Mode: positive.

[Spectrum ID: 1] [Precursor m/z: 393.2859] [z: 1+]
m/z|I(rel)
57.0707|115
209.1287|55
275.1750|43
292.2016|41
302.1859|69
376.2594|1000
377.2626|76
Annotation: [M+NH4]+ of C21H33N3O3; best candidate, uncertain: CC(C)(C)C(=O)Nc1cc(NC(=O)C(C)(C)C)cc(NC(=O)C(C)(C)C)c1. Elutes at 382 s. Collision energy 40.
Fragment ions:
- 57.0707 C4H9+
- 209.1287 C11H17N2O2+
- 292.2016 C16H26N3O2+
- 376.2594 C21H34N3O3+
Possible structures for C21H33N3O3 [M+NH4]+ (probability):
- CC(C)(C)C(=O)Nc1cc(NC(=O)C(C)(C)C)cc(NC(=O)C(C)(C)C)c1: 0.66
- N-[3,5-bis(2-methylbutanoylamino)phenyl]-2-methylbutanamide, CCC(C)C(=O)Nc1cc(NC(=O)C(C)CC)cc(NC(=O)C(C)CC)c1: 0.05
- something else: 0.29

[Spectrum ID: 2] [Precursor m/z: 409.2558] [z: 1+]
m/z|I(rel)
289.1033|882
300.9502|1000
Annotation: Tentative composition C21H38NaO6+. Another ion of the same compound would help confirm this. The spectrum may be mixed. Elutes at 381 s. Collision energy 40.

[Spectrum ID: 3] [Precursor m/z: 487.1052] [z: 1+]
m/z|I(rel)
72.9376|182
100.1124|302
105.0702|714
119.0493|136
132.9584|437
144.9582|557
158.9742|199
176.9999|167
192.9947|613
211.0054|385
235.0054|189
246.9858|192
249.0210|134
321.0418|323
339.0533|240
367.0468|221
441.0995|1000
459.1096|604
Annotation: Neutral losses: CH2O2 to 441.0995. Fragments with one fitting formula: 105.0702 C8H9+, 100.1124 C6H14N+. Formula: undetermined. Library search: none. Elutes at 383 s. Collision energy 40.

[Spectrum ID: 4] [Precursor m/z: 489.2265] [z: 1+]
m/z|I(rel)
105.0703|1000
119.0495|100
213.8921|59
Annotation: Fragments with one fitting formula: 105.0703 C8H9+. Formula candidates: C22H37N2O8S+ 0.11. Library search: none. Elutes at 383 s. Collision energy 40.

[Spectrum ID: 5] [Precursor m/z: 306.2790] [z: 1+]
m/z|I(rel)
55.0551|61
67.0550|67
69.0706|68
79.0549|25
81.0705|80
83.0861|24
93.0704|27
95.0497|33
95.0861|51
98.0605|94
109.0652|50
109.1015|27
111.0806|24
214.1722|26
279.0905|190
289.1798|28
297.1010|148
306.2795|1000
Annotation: The ion is C20H36NO+. This scan alone may not settle the call. Elutes at 381 s. Collision energy 40.
Fragment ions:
- 55.0551 C4H7+
- 67.0550 C5H7+
- 69.0706 C5H9+
- 79.0549 C6H7+
- 81.0705 C6H9+
- 83.0861 C6H11+
- 93.0704 C7H9+
- 95.0497 C6H7O+
- 95.0861 C7H11+
- 98.0605 C5H8NO+
- 109.0652 C7H9O+
- 109.1015 C8H13+
- 111.0806 C7H11O+
- 306.2795 C20H36NO+ precursor

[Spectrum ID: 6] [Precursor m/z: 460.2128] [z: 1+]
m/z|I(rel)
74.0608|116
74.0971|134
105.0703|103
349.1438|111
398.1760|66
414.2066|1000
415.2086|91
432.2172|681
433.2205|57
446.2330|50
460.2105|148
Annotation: Formula candidates: C28H30NO5+ 0.79. If right, neutral C28H29NO5, [M+H]+. Assuming C28H30NO5+: fragments: 432.2172 C27H30NO4+, 414.2066 C27H28NO3+, 398.1760 C26H24NO3+, 349.1438 C22H21O4+, 105.0703 C8H9+, 74.0971 C4H12N+, 74.0608 C3H8NO+. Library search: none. Elutes at 383 s. Collision energy 40.

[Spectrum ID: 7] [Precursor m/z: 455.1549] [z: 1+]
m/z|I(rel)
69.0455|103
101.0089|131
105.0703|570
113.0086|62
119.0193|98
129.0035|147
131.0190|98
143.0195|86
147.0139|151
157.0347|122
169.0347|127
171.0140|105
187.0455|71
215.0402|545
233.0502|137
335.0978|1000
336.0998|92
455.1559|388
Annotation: Fragments with one fitting formula: 105.0703 C8H9+, 69.0455 C3H5N2+. Formula: undetermined. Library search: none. Elutes at 383 s. Collision energy 40.

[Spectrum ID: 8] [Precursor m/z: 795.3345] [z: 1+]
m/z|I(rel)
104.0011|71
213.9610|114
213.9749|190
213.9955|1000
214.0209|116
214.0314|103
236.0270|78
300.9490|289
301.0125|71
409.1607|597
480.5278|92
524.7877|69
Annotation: C44H52NaO12+; most likely C22H26O6 as [2M+Na]+. No structure assigned. Another ion of the same compound would help confirm this. Elutes at 383 s. Collision energy 40.
Fragment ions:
- 409.1607 C31H21O+

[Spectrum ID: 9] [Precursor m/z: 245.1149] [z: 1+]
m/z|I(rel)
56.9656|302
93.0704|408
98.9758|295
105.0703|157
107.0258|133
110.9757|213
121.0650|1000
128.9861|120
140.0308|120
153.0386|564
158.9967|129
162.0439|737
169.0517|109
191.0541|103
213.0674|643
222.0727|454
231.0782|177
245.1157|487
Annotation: Fragments with one fitting formula: 121.0650 C8H9O+, 105.0703 C8H9+, 93.0704 C7H9+. Formula: undetermined. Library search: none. Elutes at 383 s. Collision energy 40.

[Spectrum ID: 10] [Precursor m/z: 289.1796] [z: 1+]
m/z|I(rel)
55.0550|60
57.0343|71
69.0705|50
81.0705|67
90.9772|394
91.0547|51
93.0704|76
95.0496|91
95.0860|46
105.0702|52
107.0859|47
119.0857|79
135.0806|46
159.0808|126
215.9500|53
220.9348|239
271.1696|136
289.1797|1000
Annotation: Tentative composition C18H25O3+. The spectrum may be mixed. Elutes at 381 s. Collision energy 40.
Fragment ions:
- 55.0550 C4H7+
- 57.0343 C3H5O+
- 69.0705 C5H9+
- 81.0705 C6H9+
- 91.0547 C7H7+
- 93.0704 C7H9+
- 95.0496 C6H7O+
- 95.0860 C7H11+
- 105.0702 C8H9+
- 107.0859 C8H11+
- 119.0857 C9H11+
- 135.0806 C9H11O+
- 159.0808 C11H11O+
- 271.1696 C18H23O2+
- 289.1797 C18H25O3+ precursor

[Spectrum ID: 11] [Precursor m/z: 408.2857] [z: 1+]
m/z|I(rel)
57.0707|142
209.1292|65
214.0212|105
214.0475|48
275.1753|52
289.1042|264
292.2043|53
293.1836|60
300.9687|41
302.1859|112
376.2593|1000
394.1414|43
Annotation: Tentative composition C22H38N3O4+. Elutes at 382 s. Collision energy 40.
Fragment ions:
- 57.0707 C4H9+
- 209.1292 C11H17N2O2+
- 275.1753 C16H23N2O2+
- 376.2593 C21H34N3O3+

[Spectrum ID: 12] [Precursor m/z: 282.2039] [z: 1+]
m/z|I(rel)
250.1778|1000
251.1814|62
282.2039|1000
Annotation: Neutral losses: CH4O to 250.1778. Formula candidates: C14H29NNaO3+ 0.10. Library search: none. Elutes at 380 s. Collision energy 40.

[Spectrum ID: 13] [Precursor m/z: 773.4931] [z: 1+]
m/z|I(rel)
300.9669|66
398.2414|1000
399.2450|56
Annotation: [2M+Na]+ of C21H33N3O3, probably CC(C)(C)C(=O)Nc1cc(NC(=O)C(C)(C)C)cc(NC(=O)C(C)(C)C)c1. Another ion of the same compound would help confirm this. Elutes at 382 s. Collision energy 40.

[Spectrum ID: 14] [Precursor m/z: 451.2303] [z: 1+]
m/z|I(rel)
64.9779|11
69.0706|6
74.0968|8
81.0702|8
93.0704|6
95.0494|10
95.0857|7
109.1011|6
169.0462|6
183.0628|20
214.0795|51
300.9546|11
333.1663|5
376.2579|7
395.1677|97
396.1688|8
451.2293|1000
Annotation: Neutral losses: C4H8 to 395.1677. Fragments with one fitting formula: 109.1011 C8H13+, 95.0857 C7H11+, 95.0494 C6H7O+, 93.0704 C7H9+, 81.0702 C6H9+, 74.0968 C4H12N+, 69.0706 C5H9+. Formula: undetermined. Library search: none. Elutes at 383 s. Collision energy 40.

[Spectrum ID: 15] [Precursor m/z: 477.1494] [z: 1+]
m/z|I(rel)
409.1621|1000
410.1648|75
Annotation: Formula candidates: C23H26FN2O6S+ 0.16. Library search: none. Elutes at 384 s. Collision energy 40.

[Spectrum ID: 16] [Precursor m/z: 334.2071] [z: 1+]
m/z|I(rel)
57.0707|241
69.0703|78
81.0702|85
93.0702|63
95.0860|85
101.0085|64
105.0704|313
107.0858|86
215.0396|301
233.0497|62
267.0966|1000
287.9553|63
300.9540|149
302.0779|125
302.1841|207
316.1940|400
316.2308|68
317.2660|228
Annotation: Fragments with one fitting formula: 107.0858 C8H11+, 105.0704 C8H9+, 95.0860 C7H11+, 93.0702 C7H9+, 81.0702 C6H9+, 69.0703 C5H9+, 57.0707 C4H9+. Formula: undetermined. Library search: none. The spectrum may be mixed. Elutes at 382 s. Collision energy 40.

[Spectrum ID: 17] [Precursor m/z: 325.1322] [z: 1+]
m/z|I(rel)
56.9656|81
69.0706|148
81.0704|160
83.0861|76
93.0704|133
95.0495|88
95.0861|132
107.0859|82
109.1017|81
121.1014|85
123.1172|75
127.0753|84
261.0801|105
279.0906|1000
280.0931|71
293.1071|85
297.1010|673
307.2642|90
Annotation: Neutral losses: C2H4 to 297.1010, C2H6O to 279.0906. Formula candidates: C13H25O7S+ 0.53. If right, neutral C13H24O7S, [M+H]+. Assuming C13H25O7S+: fragments: 297.1010 C11H21O7S+, 293.1071 C12H21O6S+, 279.0906 C11H19O6S+, 261.0801 C11H17O5S+, 127.0753 C7H11O2+, 123.1172 C9H15+, 121.1014 C9H13+, 109.1017 C8H13+, 107.0859 C8H11+, 95.0861 C7H11+, 95.0495 C6H7O+, 93.0704 C7H9+, 83.0861 C6H11+, 81.0704 C6H9+, 69.0706 C5H9+. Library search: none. The spectrum may be mixed. Elutes at 380 s. Collision energy 40.

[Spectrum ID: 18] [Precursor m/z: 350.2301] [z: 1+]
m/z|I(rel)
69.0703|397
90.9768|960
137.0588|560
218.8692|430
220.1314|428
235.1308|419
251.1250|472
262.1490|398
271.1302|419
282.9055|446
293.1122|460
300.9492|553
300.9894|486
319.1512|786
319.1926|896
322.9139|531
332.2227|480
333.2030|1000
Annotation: Tentative composition C18H33NNaO4+. Another ion of the same compound would help confirm this. The spectrum may be mixed. Elutes at 381 s. Collision energy 40.

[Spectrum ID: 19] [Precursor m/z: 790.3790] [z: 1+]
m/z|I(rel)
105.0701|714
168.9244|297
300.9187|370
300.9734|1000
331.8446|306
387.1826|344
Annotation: Tentative composition C44H56NO12+. Another ion of the same compound would help confirm this. Some main peaks are unassigned, so the spectrum may be mixed. Elutes at 383 s. Collision energy 40.

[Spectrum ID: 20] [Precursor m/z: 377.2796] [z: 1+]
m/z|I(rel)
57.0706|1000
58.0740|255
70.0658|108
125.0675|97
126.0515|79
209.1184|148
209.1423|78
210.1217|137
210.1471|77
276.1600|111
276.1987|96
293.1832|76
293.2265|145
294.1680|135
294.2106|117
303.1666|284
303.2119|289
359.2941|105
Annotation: Tentative composition C22H37N2O3+. This scan alone may not settle the call. The spectrum may be mixed. Elutes at 380 s. Collision energy 40.
Fragment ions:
- 57.0706 C4H9+
- 70.0658 C4H8N+
- 209.1184 C12H17O3+
- 276.1600 C16H22NO3+
- 294.2106 C20H26N2+•
Possible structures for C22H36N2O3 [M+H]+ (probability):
- CC(=NO)C1CCC2C3CCC4CC(=NO)CCC4(C)C3C(C)(O)CC12C: 0.21
- something else: 0.79

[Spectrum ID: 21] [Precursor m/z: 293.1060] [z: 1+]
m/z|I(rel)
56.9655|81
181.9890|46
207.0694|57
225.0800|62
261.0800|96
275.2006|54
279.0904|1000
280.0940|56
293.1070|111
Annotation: Reads as metal adduct ion. Elutes at 380 s. Collision energy 40.

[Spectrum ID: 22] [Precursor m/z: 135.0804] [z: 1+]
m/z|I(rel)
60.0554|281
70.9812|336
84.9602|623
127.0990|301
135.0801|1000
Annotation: Tentative composition C9H11O+. Some main peaks are unassigned, so the spectrum may be mixed. Elutes at 382 s. Collision energy 40.

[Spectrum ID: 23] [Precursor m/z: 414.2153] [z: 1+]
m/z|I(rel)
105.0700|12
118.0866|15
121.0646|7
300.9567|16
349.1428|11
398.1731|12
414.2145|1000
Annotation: The ion is C21H33KN3O3+. Another ion of the same compound would help confirm this. Elutes at 383 s. Collision energy 40.

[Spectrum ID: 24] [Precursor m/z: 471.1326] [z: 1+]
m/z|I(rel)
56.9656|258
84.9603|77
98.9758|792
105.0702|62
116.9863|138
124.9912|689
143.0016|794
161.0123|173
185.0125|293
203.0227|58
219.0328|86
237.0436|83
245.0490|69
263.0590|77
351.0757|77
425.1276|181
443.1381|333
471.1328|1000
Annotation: Neutral losses: CO to 443.1381, CH2O2 to 425.1276. Fragments with one fitting formula: 105.0702 C8H9+. Formula: undetermined. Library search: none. Elutes at 383 s. Collision energy 40.

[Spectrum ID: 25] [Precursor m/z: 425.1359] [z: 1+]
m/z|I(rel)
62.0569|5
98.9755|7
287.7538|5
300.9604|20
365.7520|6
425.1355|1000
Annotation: The ion is C22H26KO6+. Another ion of the same compound would help confirm this. Elutes at 382 s. Collision energy 40.

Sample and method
Species: Triticum aestivum
Mass spectrometer: Thermo Q Exactive HF-X Orbitrap
Material: grain
Extract: 80% methanol
Method: positive polarity, C18
Strain: Zhengmai 7698
This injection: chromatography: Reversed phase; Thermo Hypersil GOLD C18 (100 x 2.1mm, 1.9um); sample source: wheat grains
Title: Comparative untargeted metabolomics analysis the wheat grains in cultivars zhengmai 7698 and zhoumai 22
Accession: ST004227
